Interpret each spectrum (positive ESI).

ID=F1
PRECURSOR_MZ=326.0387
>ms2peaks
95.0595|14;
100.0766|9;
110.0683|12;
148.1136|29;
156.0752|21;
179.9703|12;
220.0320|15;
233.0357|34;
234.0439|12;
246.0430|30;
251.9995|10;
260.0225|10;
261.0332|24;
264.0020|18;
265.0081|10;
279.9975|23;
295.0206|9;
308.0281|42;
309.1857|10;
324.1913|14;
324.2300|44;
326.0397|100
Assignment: Ion formula probably C11H12N5O3S2+. RT 2.6 min.

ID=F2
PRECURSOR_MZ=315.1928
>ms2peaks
99.0436|9 [C5H7O2+];
105.0343|12 [C7H5O+];
115.0375|5;
134.0970|10 [C9H12N+];
136.1112|8;
149.0606|30 [C9H9O2+];
150.0654|6;
159.0662|12 [C7H11O4+];
165.0571|6 [C12H7N+•];
176.0906|9;
177.1378|12;
198.1133|8 [C10H16NO3+];
216.1253|26;
219.1507|8 [C13H19N2O+ (C2H8O4 lost)];
233.1659|11 [C14H21N2O+ (CH6O4 lost)];
237.1616|6 [C13H21N2O2+ (C2H6O3 lost)];
249.1617|7 [C14H21N2O2+ (CH6O3 lost)];
261.1615|12 [C15H21N2O2+ (3 H2O lost)];
279.1703|22;
297.1847|21;
313.1771|5;
315.1928|100 [C15H27N2O5+ precursor]
Assignment: Ion formula probably C15H27N2O5+. The call may need more than this one scan. Estimated probability 0.58. RT 2.6 min.

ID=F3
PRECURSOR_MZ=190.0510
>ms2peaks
83.0490|2;
99.0444|1;
116.0508|7 [C8H6N+ (C2H2O3 lost)];
137.0632|2;
144.0456|20 [C9H6NO+ (CH2O2 lost)];
146.0415|2;
155.0734|2;
162.0563|63 [C9H8NO2+ (CO lost)];
163.0582|9;
172.0408|6 [C10H6NO2+ (H2O lost)];
173.0835|5;
190.0512|100 [C10H8NO3+ precursor]
Assignment: Likely formula C10H7NO3 ([M+H]+, ion C10H8NO3+). This scan alone may not settle the call. Estimated probability 0.87. RT 2.6 min.
Candidates for C10H7NO3 [M+H]+, with the chance of each: 8-hydroxy-2-quinolinecarboxylic acid, O=C(O)c1ccc2cccc(O)c2n1 (17%) | Kynurenic acid, O=C(O)c1cc(=O)c2ccccc2[nH]1 (5%) | not listed (78%)

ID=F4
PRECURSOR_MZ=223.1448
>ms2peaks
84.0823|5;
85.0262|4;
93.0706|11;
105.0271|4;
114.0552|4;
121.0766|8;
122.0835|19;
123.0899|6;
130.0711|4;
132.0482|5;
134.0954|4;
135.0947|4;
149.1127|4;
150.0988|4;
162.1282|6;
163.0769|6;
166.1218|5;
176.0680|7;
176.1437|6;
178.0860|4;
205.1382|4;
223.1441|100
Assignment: Ion formula C12H19N2O2+; adduct and structure open. RT 2.7 min.

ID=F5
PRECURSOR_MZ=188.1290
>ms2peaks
75.0271|4;
87.0261|5;
95.0540|3;
97.1015|16 [C7H13+ (C2H5NO3 lost)];
99.0800|36 [C6H11O+ (C3H7NO2 lost)];
100.0835|4;
111.0455|3;
115.1126|100 [C7H15O+ (C2H3NO2 lost)];
116.1167|3;
127.0373|4;
128.1122|6;
142.1231|74 [C8H16NO+ (CH2O2 lost)];
143.1278|5;
145.1326|4;
161.0664|3;
162.0542|3;
167.0678|4;
169.0854|3;
171.0580|10;
171.1015|9 [C9H15O3+ (NH3 lost)];
172.1347|4;
188.1293|41 [C9H18NO3+ precursor]
Assignment: Likely formula C9H17NO3 ([M+H]+, ion C9H18NO3+). This scan alone may not settle the call. Estimated probability 0.78. RT 2.7 min.

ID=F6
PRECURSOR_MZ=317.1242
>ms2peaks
81.0700|13 [C6H9+];
102.0915|100;
123.1177|21 [C9H15+];
149.0611|28 [C9H9O2+];
152.0474|22 [C8H8O3+•];
153.0554|13 [C8H9O3+];
166.0638|16 [C9H10O3+•];
167.0719|46 [C9H11O3+];
177.0553|13;
178.0644|26;
179.0355|21;
182.0590|65 [C9H10O4+•];
185.0818|14 [C9H13O4+];
194.0584|88 [C10H10O4+•];
195.0670|14;
197.0821|70 [C10H13O4+];
209.0831|91;
219.1040|15;
227.0926|42 [C11H15O5+ (C3H6O3 lost)];
251.0937|21;
263.0952|43;
281.1060|38
Assignment: Ion formula probably C14H21O8+. Possibly formed in the source. Estimated probability 0.90. RT 2.7 min.

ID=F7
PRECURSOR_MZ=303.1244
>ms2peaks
81.0693|5 [C6H9+];
86.0948|3;
98.0975|4;
101.0615|3;
103.0548|4 [C8H7+];
105.0707|6 [C8H9+];
107.0862|3;
119.0501|4;
121.0652|9 [C8H9O+];
121.0849|3;
122.0354|8;
137.0606|100 [C8H9O2+];
138.0641|10;
153.0709|6 [C12H9+];
169.0659|3;
180.1034|9;
183.0817|3;
194.1371|3;
201.1242|6;
243.1077|3;
284.2010|3;
301.1641|5
Assignment: Likely formula C17H18O5 ([M+H]+, ion C17H19O5+). Estimated probability 0.86. RT 2.7 min.

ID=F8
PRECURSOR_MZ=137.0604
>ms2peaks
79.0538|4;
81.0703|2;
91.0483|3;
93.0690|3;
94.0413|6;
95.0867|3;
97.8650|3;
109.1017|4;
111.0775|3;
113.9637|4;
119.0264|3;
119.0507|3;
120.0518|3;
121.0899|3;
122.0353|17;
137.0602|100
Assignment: Ion formula C8H9O2+; adduct and structure open. RT 2.7 min.

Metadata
Sample origin: Homo sapiens
MS platform: maXis
Preparation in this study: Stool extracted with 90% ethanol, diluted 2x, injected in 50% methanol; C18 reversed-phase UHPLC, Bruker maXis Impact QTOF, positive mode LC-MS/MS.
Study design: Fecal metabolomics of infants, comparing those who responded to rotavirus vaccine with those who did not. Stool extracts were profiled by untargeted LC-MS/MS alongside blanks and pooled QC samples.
Cesarean delivery: No
Material: stool
Clinical group: rotavirus vaccine responder
Treatment: antibiotic use: Never
Extract: 90% ethanol
Study: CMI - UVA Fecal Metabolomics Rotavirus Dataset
Tags: CMI, GNPS, Fecal, Metabolomics
